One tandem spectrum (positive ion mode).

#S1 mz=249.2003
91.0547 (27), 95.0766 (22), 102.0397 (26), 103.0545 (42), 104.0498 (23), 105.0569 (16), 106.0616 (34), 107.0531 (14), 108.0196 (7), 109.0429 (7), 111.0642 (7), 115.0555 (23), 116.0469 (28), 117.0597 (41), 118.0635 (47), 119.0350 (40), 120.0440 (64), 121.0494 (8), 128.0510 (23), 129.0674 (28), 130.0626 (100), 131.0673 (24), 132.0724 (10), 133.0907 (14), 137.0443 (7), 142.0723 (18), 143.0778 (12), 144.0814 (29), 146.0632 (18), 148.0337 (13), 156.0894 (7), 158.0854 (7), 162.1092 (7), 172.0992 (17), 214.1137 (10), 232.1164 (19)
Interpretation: Not annotated. Eluted at 18.9 min.

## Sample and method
Organism or sample type: Bacillus velezensis
Acquired on: micrOTOF-Q II
Preparation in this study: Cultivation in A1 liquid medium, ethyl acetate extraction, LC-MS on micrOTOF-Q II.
Material: culture extract
Extract: ethyl acetate
Medium: A1 liquid medium
Data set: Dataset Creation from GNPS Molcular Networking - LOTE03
